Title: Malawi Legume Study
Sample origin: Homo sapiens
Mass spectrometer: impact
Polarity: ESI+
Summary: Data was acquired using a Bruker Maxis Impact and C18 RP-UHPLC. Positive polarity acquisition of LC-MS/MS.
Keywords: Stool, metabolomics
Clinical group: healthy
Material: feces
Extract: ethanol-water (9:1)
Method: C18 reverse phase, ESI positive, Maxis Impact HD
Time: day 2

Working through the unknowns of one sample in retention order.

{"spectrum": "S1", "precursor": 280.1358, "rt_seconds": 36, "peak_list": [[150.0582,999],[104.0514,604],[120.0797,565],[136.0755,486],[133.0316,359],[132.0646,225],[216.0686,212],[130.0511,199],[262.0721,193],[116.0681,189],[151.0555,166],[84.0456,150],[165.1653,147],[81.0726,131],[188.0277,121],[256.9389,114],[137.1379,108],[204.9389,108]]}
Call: Small ions: 84.0456 C4H6NO+. Often a marker: 84.0456 (glutamate or glutamine fragment); isomers are possible.

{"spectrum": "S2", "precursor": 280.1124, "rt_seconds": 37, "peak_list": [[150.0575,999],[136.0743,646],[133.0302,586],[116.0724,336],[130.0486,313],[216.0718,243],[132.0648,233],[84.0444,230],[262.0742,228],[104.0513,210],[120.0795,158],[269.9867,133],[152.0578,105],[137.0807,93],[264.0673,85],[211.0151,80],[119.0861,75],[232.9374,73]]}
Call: Small ions: 132.0648 C5H10NO3+, 119.0861 C9H11+, 84.0444 C4H6NO+. Often a marker: 84.0444 (glutamate or glutamine fragment); isomers are possible.

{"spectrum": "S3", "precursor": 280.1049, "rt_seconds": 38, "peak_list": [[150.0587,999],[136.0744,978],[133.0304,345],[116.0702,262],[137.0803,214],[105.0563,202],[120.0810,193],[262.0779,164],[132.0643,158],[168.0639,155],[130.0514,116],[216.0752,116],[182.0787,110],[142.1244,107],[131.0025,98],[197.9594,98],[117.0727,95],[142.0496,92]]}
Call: Small ions: 142.0496 C6H8NO3+, 132.0643 C5H10NO3+, 120.0810 C8H10N+, 116.0702 C5H10NO2+. Often a marker: 120.0810 (phenylalanine immonium); isomers are possible.

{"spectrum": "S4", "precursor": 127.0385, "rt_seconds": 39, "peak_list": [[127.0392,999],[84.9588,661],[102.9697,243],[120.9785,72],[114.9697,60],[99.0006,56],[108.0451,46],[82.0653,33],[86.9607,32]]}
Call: Likely inorganic or metal-containing ion. (p = 0.80)

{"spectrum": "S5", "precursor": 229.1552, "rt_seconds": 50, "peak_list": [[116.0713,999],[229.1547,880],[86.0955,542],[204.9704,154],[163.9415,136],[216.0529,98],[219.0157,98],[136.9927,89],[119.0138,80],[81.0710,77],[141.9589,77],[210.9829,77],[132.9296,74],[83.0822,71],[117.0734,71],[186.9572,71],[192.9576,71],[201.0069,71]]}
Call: Tentatively H-Ile-Pro-OH, CCC(C)C(N)C(=O)N1CCCC1C(=O)O or a related isomer (C11H20N2O3, [M+H]+). Likely class: Carboxylic acids and derivatives. (p = 0.56).
Ranked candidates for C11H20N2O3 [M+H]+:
  H-Ile-Pro-OH, CCC(C)C(N)C(=O)N1CCCC1C(=O)O (21%)
  Leucylproline, CC(C)CC(N)C(=O)N1CCCC1C(=O)O (9%)
  not listed (70%)
Peak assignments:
  m/z 81.0710 C6H9+
  m/z 86.0955 C5H12N+
  m/z 116.0713 C5H10NO2+
  m/z 229.1547 precursor

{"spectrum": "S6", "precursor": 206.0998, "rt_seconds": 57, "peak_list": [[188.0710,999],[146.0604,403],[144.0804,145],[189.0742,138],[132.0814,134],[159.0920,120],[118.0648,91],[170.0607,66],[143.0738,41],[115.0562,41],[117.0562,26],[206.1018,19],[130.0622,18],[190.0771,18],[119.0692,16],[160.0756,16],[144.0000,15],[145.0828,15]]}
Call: Small ions: 144.0804 C10H10N+, 132.0814 C9H10N+, 118.0648 C8H8N+.

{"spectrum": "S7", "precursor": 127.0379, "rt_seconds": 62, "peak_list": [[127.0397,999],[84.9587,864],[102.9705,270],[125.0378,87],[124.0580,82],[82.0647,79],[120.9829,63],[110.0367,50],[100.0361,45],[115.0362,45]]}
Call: Likely inorganic or metal-containing ion. (p = 0.80)

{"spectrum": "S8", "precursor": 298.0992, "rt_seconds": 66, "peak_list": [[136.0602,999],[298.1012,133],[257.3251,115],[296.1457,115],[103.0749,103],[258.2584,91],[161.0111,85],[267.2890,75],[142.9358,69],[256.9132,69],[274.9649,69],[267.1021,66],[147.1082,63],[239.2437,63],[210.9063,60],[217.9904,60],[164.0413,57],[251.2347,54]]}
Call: C11H16N5O3S+; most likely C11H15N5O3S as [M+H]+. No structure assigned. This scan alone may not settle the call. (p = 0.90).
Peak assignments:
  m/z 103.0749 C5H11O2+

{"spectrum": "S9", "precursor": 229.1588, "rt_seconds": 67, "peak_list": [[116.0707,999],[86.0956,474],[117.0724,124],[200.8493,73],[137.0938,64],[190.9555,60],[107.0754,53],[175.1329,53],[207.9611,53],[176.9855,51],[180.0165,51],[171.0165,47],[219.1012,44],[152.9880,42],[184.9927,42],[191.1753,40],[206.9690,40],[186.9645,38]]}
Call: No confident match or formula.

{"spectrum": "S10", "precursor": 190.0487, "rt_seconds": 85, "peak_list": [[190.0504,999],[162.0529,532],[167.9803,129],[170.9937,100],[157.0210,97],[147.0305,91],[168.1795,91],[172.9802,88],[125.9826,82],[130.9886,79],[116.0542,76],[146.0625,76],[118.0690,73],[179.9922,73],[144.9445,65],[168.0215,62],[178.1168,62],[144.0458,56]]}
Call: Composition C10H8NO3+; not identified further. This scan alone may not settle the call.

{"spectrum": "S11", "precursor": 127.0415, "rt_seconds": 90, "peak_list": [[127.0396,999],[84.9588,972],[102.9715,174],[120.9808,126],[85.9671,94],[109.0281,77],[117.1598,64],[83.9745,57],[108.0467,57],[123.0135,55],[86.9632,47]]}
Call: Likely inorganic or metal-containing ion. This scan alone may not settle the call. (p = 0.55)

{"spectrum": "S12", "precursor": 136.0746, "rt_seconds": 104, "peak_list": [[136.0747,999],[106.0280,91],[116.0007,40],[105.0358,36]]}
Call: Best ion formula, uncertain: C8H10NO+. This scan alone may not settle the call. (p = 0.55).
Peak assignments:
  m/z 106.0280 C6H4NO+ (C2H6 lost)
  m/z 136.0747 precursor

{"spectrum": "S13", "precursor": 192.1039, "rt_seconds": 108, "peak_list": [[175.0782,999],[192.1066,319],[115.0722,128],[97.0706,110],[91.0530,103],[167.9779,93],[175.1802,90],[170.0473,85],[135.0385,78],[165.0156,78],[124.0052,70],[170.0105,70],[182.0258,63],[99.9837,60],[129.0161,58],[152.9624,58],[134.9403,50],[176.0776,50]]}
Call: Composition C8H18NO2S+; not identified further. This scan alone may not settle the call. (p = 0.95).
Peak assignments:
  m/z 91.0530 C7H7+
  m/z 175.0782 C8H15O2S+ (NH3 lost)
  m/z 192.1066 precursor

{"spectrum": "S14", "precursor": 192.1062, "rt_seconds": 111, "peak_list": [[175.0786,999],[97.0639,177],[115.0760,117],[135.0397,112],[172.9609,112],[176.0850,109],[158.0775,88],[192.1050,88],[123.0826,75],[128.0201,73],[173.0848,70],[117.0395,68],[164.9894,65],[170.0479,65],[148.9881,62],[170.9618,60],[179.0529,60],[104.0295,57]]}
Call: Composition C8H18NO2S+; not identified further. This scan alone may not settle the call. (p = 0.96).
Peak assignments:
  m/z 97.0639 C6H9O+ (C2H9NOS lost)
  m/z 115.0760 C6H11O2+ (C2H7NS lost)
  m/z 175.0786 C8H15O2S+ (NH3 lost)
  m/z 192.1050 precursor

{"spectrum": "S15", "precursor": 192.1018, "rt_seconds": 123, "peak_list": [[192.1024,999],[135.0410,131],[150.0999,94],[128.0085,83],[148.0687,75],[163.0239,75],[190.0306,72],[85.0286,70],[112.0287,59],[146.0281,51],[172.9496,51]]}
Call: Best ion formula, uncertain: C11H14NO2+.

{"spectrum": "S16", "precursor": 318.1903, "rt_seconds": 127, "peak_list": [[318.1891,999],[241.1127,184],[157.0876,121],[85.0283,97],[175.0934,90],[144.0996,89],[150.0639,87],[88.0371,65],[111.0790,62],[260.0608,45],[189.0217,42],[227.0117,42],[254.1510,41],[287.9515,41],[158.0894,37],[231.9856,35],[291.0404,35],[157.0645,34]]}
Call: Best ion formula, uncertain: C15H28NO6+.

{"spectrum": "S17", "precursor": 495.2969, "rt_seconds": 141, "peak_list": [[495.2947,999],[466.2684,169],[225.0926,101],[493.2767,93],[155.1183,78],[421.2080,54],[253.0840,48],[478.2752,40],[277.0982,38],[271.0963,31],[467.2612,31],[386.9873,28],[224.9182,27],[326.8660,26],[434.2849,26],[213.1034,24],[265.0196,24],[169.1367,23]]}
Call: Composition C28H39N4O4+; not identified further. This scan alone may not settle the call.

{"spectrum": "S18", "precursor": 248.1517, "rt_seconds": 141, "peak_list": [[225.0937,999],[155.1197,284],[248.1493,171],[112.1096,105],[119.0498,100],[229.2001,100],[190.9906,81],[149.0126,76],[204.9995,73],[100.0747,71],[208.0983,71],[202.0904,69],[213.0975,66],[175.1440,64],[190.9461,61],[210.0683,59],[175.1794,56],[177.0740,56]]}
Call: Best ion formula, uncertain: C11H22NO5+. This scan alone may not settle the call. Much of the strong signal is not assigned to this ion.

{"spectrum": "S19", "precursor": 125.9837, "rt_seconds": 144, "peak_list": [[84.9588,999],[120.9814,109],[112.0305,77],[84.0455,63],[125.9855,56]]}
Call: Likely inorganic or metal-containing ion. (p = 0.80)

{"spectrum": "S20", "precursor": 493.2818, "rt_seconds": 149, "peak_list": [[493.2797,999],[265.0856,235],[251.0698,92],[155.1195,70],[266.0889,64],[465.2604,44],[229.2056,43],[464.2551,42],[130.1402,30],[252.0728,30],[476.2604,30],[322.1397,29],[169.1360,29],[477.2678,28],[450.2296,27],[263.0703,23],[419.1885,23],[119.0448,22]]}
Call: Tentatively O=C1C2c3cc(ccc3OC2c2ccc(O)cc2)C2CC(O)=NCCCN1CCCCNCCCN2 or a related isomer (C28H36N4O4, [M+H]+). This scan alone may not settle the call. (p = 0.51).
Ranked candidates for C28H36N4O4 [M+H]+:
  O=C1C2c3cc(ccc3OC2c2ccc(O)cc2)C2CC(O)=NCCCN1CCCCNCCCN2 (34%)
  O=C1CC2NCCCNCCCCN(CCCN1)C(=O)C1c3c(cccc32)OC1c1ccc(O)cc1 (10%)
  O=C1CC2NCCCNCCCCN(CCCN1)C(=O)C=Cc1ccc(O)c(c1)Oc1ccc2cc1 (5%)
  not listed (51%)
Peak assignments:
  m/z 119.0448 C3H7N2O3+
  m/z 251.0698 C16H11O3+
  m/z 263.0703 C17H11O3+
  m/z 265.0856 C17H13O3+
  m/z 464.2551 C27H34N3O4+ (CH3N lost)
  m/z 493.2797 precursor

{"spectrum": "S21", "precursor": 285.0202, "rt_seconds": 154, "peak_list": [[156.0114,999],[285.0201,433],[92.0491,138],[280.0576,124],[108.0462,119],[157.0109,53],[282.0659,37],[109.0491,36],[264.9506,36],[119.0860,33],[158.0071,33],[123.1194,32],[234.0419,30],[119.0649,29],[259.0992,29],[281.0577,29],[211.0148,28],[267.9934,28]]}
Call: [M+H]+ of C10H9ClN4O2S, probably Sulfachloropyridazine, Nc1ccc(S(=O)(=O)Nc2ccc(Cl)nn2)cc1. Likely class: Benzene and substituted derivatives. (p = 0.85).
Ranked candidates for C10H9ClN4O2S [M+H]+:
  Sulfachloropyridazine, Nc1ccc(S(=O)(=O)Nc2ccc(Cl)nn2)cc1 (85%)
  Sulfaclozine, Nc1ccc(S(=O)(=O)Nc2cncc(Cl)n2)cc1 (4%)
  not listed (11%)
Peak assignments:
  m/z 92.0491 C6H6N+ (*c1ccc(N)cc1)
  m/z 156.0114 C6H6NO2S+ (*S(=O)(=O)c1ccc(N)cc1)
  m/z 285.0201 precursor

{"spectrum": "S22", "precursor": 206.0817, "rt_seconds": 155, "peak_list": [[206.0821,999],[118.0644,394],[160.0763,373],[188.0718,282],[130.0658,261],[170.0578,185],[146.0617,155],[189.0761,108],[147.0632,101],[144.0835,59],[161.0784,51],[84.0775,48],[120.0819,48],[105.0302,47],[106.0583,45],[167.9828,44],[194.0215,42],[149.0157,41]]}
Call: [M+H]+ of C11H11NO3, probably Indolelactic acid, O=C(O)C(O)Cc1c[nH]c2ccccc12. Likely class: Indoles and derivatives. This scan alone may not settle the call. (p = 0.83).
Ranked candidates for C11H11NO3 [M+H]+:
  Indolelactic acid, O=C(O)C(O)Cc1c[nH]c2ccccc12 (83%)
  not listed (17%)
Peak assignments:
  m/z 118.0644 C8H8N+ (*c1c[nH]c2ccccc12)
  m/z 120.0819 C8H10N+ (C3H2O3 lost)
  m/z 130.0658 C9H8N+ indolylmethyl (quinolinium)
  m/z 160.0763 C10H10NO+ (CH2O2 lost)
  m/z 188.0718 C11H10NO2+ (H2O lost)
  m/z 206.0821 precursor

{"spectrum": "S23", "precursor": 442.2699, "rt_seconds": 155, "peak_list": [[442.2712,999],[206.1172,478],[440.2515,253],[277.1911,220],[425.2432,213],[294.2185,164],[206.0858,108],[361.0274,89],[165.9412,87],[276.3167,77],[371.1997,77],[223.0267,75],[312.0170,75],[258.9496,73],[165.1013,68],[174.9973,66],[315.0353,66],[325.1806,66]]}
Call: Best ion formula, uncertain: C25H36N3O4+. (p = 0.66).
Peak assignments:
  m/z 165.1013 C9H13N2O+
  m/z 206.1172 C12H16NO2+
  m/z 277.1911 C16H25N2O2+
  m/z 294.2185 C16H28N3O2+
  m/z 325.1806 C21H25O3+
  m/z 425.2432 C25H33N2O4+ (NH3 lost)
  m/z 442.2712 precursor

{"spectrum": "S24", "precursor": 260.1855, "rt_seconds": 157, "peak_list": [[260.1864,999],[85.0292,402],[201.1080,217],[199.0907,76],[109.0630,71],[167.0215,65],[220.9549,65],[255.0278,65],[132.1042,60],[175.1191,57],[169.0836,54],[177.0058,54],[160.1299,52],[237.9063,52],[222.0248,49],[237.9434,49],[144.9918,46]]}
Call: Best ion formula, uncertain: C13H26NO4+.

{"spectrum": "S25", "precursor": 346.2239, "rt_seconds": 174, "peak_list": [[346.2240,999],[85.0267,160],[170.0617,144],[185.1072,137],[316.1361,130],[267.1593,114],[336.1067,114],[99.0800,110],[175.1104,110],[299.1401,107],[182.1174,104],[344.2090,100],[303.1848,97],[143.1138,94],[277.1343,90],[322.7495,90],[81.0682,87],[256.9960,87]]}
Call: Best ion formula, uncertain: C17H32NO6+. This scan alone may not settle the call.
